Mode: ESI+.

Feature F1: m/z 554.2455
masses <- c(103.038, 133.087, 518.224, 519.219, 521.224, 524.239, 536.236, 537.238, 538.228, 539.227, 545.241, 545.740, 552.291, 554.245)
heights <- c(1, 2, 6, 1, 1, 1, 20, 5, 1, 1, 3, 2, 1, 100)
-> Losses from the precursor: 2 H2O to 518.224. Ranked ion formulas (unconfirmed): C27H37N3NaO8+ 0.29. RT = 240 s

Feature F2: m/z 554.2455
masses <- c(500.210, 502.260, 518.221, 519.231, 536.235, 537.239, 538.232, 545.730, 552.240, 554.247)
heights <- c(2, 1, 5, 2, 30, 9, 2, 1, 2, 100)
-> Losses from the precursor: H2O to 536.235. Ranked ion formulas (unconfirmed): C34H37NO4P+ 0.18. RT = 243 s

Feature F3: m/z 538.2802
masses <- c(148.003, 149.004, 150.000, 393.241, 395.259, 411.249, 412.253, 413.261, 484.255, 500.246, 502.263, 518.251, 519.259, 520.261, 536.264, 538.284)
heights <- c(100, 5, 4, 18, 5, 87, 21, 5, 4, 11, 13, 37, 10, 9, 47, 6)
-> Likely Taurocholic acid, CC(CCC(=O)NCCS(=O)(=O)O)C1CCC2C3C(O)CC4CC(O)CCC4(C)C3CC(O)C12C or a close isomer (C26H45NO7S, [M+Na]+). Likely class: Steroids and steroid derivatives. Estimated probability 0.77. RT = 246 s.
Structure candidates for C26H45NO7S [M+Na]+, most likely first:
- taurohyocholic acid, CC(CCC(=O)NCCS(=O)(=O)O)C1CCC2C3C(O)C(O)C4CC(O)CCC4(C)C3CCC12C (16%)
- Taurocholic acid, CC(CCC(=O)NCCS(=O)(=O)O)C1CCC2C3C(O)CC4CC(O)CCC4(C)C3CC(O)C12C (12%)
- CC(CCC(=O)NCCS(=O)(=O)O)C1CCC2C3CC(O)C4CC(O)CCC4(C)C3CC(O)C12C (4%)
- CC(CCC(=O)NCCS(=O)(=O)O)C1CCC2C3C(O)CC4CC(O)CCC4(C)C3C(O)CC12C (3%)
- none of these (65%)
Assigned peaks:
- 538.284 precursor
- 393.241 C21H38NaO3S+
- 148.003 C2H7NNaO3S+

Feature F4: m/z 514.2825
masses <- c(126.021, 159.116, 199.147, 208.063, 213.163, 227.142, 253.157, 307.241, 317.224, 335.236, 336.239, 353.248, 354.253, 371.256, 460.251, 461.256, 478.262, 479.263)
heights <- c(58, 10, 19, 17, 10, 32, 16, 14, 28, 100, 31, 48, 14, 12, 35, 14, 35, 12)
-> Tentatively 7-oxo-taurodeoxycholate, CC(CCC(=O)NCCS(=O)(=O)O)C1CCC2C3C(=O)CC4CC(O)CCC4(C)C3CC(O)C12C (C26H43NO7S, [M+H]+). Likely class: Steroids and steroid derivatives. Estimated probability 0.70. RT = 248 s.
Structure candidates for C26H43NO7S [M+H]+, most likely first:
- 7-oxo-taurodeoxycholate, CC(CCC(=O)NCCS(=O)(=O)O)C1CCC2C3C(=O)CC4CC(O)CCC4(C)C3CC(O)C12C (70%)
- none of these (30%)
Assigned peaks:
- 478.262 C26H40NO5S+
- 460.251 C26H38NO4S+
- 371.256 C24H35O3+
- 353.248 C24H33O2+
- 335.236 C24H31O+
- 317.224 C24H29+
- 307.241 C23H31+
- 253.157 C18H21O+
- 227.142 C16H19O+
- 213.163 C16H21+
- 208.063 C7H14NO4S+
- 199.147 C15H19+
- 159.116 C12H15+
- 126.021 C2H8NO3S+

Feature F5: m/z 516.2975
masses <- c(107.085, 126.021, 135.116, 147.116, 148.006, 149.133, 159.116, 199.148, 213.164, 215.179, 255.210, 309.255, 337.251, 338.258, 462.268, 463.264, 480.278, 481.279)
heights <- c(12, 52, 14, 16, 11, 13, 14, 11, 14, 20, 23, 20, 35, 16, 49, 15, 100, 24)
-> Tentatively taurohyocholic acid, CC(CCC(=O)NCCS(=O)(=O)O)C1CCC2C3C(O)C(O)C4CC(O)CCC4(C)C3CCC12C (C26H45NO7S, [M+H]+). Likely class: Steroids and steroid derivatives. Estimated probability 0.51. RT = 276 s.
Structure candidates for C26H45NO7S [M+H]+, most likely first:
- taurohyocholic acid, CC(CCC(=O)NCCS(=O)(=O)O)C1CCC2C3C(O)C(O)C4CC(O)CCC4(C)C3CCC12C (51%)
- CC(CCC(=O)NCCS(=O)(=O)O)C1CCC2C3CC(O)C4CC(O)CCC4(C)C3CC(O)C12C (7%)
- CC(CCC(=O)NCCS(=O)(=O)O)C1CCC2C3(O)CCC4CC(O)CCC4(C)C3CC(O)C12C (5%)
- none of these (37%)
Assigned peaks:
- 480.278 C26H42NO5S+
- 338.258 C24H34O+•
- 337.251 C24H33O+
- 255.210 C19H27+
- 215.179 C16H23+
- 213.164 C16H21+
- 199.148 C15H19+
- 159.116 C12H15+
- 148.006 C4H6NO3S+
- 147.116 C11H15+
- 135.116 C10H15+
- 126.021 C2H8NO3S+
- 107.085 C8H11+

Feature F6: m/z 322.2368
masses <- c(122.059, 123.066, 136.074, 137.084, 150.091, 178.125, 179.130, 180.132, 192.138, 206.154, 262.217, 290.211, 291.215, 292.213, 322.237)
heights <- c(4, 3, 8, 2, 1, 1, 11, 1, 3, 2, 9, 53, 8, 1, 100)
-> [M+H]+ of C19H31NO3; a weak lead is methyl 12-(5-hydroxy-6-methyl-2-pyridinyl)dodecanoate, COC(=O)CCCCCCCCCCCc1ccc(O)c(C)n1 or something close to it. Estimated probability 0.51. RT = 287 s.
Structure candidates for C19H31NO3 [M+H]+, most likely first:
- methyl 12-(5-hydroxy-6-methyl-2-pyridinyl)dodecanoate, COC(=O)CCCCCCCCCCCc1ccc(O)c(C)n1 (27%)
- none of these (73%)
Assigned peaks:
- 322.237 precursor
- 290.211 C18H28NO2+
- 206.154 C13H20NO+
- 192.138 C12H18NO+
- 179.130 C11H17NO+•
- 122.059 C7H8NO+

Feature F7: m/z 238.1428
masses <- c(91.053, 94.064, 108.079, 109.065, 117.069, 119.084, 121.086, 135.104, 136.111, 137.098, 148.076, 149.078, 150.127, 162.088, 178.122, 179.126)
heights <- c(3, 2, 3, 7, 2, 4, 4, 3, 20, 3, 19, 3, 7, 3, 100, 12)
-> Likely formula C13H19NO3 ([M+H]+, ion C13H20NO3+). This scan alone may not settle the call. Estimated probability 0.81. RT = 296 s.
Assigned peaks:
- 178.122 C11H16NO+
- 150.127 C10H16N+
- 136.111 C9H14N+
- 121.086 C5H13O3+
- 109.065 C7H9O+

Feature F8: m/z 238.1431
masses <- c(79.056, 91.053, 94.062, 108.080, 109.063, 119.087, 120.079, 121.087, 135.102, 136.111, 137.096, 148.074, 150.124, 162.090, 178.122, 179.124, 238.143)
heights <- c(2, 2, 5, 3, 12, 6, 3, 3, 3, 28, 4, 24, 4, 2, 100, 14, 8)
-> Likely formula C13H19NO3 ([M+H]+, ion C13H20NO3+). This scan alone may not settle the call. Estimated probability 0.82. RT = 300 s.
Assigned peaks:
- 238.143 precursor
- 178.122 C11H16NO+
- 136.111 C9H14N+

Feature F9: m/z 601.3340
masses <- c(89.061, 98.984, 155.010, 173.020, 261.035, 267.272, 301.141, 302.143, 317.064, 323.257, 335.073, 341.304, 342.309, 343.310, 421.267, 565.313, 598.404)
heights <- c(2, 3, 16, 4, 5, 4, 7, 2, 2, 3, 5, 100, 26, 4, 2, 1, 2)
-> Probably LPI 18:0, C27H53O12P, as [M+H]+. Estimated probability 0.78. RT = 419 s.
Assigned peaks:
- 341.304 C21H41O3+
- 335.073 C9H20O11P+
- 261.035 C6H14O9P+
- 173.020 C3H10O6P+
- 155.010 C3H8O5P+

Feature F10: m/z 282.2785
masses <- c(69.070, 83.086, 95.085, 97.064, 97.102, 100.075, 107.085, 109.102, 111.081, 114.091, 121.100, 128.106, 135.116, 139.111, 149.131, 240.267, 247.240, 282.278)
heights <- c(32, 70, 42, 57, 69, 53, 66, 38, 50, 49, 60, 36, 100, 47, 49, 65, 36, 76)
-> Likely formula C18H35NO ([M+H]+, ion C18H36NO+). Likely class: Fatty Acyls. Estimated probability 0.81. RT = 478 s.
Assigned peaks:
- 282.278 precursor
- 247.240 C18H31+
- 240.267 C16H34N+
- 139.111 C9H15O+
- 135.116 C10H15+
- 128.106 C7H14NO+
- 121.100 C9H13+
- 114.091 C6H12NO+
- 111.081 C7H11O+
- 109.102 C8H13+
- 107.085 C8H11+
- 100.075 C5H10NO+
- 97.102 C7H13+
- 97.064 C6H9O+
- 95.085 C7H11+
- 83.086 C6H11+
- 69.070 C5H9+

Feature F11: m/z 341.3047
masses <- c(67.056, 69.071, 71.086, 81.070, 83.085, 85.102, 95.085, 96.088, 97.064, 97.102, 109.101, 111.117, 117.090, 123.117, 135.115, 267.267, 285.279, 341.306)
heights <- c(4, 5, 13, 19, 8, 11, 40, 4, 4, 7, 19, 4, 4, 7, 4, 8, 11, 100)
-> Probably MG 18:0, C21H42O4, as [M+H-H2O]+. Estimated probability 0.72. RT = 518 s.
Assigned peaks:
- 341.306 precursor
- 267.267 C18H35O+
- 123.117 C9H15+
- 117.090 C6H13O2+
- 111.117 C8H15+
- 109.101 C8H13+
- 97.102 C7H13+
- 97.064 C6H9O+
- 95.085 C7H11+
- 83.085 C6H11+
- 81.070 C6H9+
- 69.071 C5H9+

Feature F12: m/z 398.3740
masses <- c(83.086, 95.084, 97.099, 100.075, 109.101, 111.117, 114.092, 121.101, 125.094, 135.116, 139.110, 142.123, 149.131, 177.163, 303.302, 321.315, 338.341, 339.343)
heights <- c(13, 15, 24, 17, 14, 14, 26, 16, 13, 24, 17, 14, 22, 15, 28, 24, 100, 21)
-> Low-mass fragments fit 142.123 C8H16NO+, 135.116 C10H15+, 121.101 C9H13+, 114.092 C6H12NO+, 109.101 C8H13+, 83.086 C6H11+. Ranked ion formulas (unconfirmed): C23H48N3O2+ 0.20. RT = 555 s

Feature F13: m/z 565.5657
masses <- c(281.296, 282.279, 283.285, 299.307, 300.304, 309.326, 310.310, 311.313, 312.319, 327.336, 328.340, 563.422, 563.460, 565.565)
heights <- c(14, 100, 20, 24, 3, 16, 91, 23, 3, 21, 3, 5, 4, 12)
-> Likely N-[2-(hexadecanoylamino)ethyl]octadecanamide, CCCCCCCCCCCCCCCCCC(=O)NCCNC(=O)CCCCCCCCCCCCCCC or a close isomer (C36H72N2O2, [M+H]+). Likely class: Fatty Acyls. Estimated probability 0.73. RT = 569 s.
Structure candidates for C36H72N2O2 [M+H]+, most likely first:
- N-[2-(hexadecanoylamino)ethyl]octadecanamide, CCCCCCCCCCCCCCCCCC(=O)NCCNC(=O)CCCCCCCCCCCCCCC (73%)
- none of these (27%)
Assigned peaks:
- 565.565 precursor
- 327.336 C20H43N2O+
- 310.310 C20H40NO+
- 309.326 C20H41N2+
- 282.279 C18H36NO+

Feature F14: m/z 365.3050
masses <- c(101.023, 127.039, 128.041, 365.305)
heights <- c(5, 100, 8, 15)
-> Best ion formula, uncertain: C23H41O3+. Estimated probability 0.72. RT = 578 s.
Structure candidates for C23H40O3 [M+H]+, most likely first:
- 3-(7-butyltridecan-7-yloxy)benzene-1,2-diol, CCCCCCC(CCCC)(CCCCCC)Oc1cccc(O)c1O (7%)
- 3-(5-butyltridecan-5-yloxy)benzene-1,2-diol, CCCCCCCCC(CCCC)(CCCC)Oc1cccc(O)c1O (5%)
- none of these (88%)
Assigned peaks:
- 365.305 precursor
- 127.039 C6H7O3+
- 101.023 C4H5O3+

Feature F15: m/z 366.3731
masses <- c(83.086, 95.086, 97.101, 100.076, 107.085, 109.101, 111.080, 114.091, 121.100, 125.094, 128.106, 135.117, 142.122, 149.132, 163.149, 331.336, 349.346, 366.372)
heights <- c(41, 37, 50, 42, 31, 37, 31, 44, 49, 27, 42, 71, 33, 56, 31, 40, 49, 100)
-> Tentatively the lipid FA 24:1 amide (C24H47NO, [M+H]+). Estimated probability 0.54. RT = 587 s.
Assigned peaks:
- 366.372 precursor
- 349.346 C24H45O+
- 331.336 C24H43+
- 149.132 C11H17+
- 142.122 C8H16NO+
- 135.117 C10H15+
- 128.106 C7H14NO+
- 121.100 C9H13+
- 114.091 C6H12NO+
- 111.080 C7H11O+
- 109.101 C8H13+
- 107.085 C8H11+
- 100.076 C5H10NO+
- 97.101 C7H13+
- 95.086 C7H11+
- 83.086 C6H11+

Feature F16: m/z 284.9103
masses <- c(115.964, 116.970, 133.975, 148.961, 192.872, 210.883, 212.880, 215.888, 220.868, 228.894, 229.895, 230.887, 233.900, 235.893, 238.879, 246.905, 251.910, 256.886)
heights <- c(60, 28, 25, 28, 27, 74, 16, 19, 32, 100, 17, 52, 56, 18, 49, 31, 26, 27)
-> Likely inorganic or metal-containing ion. Estimated probability 0.80. RT = 626 s

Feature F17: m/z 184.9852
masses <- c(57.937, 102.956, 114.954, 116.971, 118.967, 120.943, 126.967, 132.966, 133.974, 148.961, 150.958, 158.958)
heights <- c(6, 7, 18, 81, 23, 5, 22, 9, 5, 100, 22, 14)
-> Likely inorganic or metal-containing ion. Estimated probability 0.80. RT = 632 s

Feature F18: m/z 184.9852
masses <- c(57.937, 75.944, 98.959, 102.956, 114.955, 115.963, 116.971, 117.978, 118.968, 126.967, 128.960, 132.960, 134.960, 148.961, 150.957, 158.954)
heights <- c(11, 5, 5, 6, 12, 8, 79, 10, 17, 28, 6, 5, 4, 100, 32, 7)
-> Likely inorganic or metal-containing ion. Estimated probability 0.80. RT = 638 s

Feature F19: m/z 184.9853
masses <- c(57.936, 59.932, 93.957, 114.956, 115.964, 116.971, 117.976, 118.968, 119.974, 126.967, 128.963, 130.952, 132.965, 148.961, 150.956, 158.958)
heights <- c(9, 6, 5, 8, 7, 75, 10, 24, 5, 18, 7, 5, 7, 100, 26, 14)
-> Likely inorganic or metal-containing ion. Estimated probability 0.80. RT = 641 s

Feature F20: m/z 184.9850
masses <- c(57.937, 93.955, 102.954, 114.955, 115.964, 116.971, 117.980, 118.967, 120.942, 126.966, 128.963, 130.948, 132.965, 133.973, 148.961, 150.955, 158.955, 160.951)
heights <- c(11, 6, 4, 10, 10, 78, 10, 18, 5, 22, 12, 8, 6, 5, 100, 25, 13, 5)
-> Likely inorganic or metal-containing ion. Estimated probability 0.80. RT = 645 s

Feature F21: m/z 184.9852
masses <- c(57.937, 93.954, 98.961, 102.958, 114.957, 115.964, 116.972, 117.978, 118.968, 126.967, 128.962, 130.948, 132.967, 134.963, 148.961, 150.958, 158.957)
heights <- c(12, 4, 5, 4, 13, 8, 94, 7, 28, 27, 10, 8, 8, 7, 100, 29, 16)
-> Likely inorganic or metal-containing ion. Estimated probability 0.80. RT = 647 s

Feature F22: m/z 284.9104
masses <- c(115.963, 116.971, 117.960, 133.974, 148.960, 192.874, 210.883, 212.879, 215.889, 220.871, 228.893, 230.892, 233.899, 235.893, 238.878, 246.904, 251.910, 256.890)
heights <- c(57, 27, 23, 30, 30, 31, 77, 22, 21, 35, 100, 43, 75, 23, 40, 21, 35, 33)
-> Likely inorganic or metal-containing ion. Estimated probability 0.80. RT = 659 s

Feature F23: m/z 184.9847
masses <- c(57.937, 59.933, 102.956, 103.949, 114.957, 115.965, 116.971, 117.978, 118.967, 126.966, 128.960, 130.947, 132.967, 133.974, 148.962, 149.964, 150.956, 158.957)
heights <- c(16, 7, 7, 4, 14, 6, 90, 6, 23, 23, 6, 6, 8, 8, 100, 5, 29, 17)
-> Likely inorganic or metal-containing ion. Estimated probability 0.80. RT = 680 s

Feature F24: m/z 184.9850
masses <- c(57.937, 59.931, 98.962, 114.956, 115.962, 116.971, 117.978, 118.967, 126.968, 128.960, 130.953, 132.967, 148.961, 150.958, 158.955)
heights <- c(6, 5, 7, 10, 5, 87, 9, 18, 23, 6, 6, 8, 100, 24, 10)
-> Likely inorganic or metal-containing ion. Estimated probability 0.80. RT = 710 s

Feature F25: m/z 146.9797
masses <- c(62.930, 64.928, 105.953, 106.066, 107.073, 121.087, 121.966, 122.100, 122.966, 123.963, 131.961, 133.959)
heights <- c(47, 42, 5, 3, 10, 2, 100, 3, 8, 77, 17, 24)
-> Likely inorganic or metal-containing ion. Estimated probability 0.80. RT = 728 s

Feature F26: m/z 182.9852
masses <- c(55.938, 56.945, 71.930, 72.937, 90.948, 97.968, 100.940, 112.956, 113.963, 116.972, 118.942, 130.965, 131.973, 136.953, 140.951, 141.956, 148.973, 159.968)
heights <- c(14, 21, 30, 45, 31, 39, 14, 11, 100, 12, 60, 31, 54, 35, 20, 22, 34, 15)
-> Likely inorganic or metal-containing ion. Estimated probability 0.65. RT = 747 s

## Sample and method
Source: Mus musculus
Mass spectrometer: impact
Method: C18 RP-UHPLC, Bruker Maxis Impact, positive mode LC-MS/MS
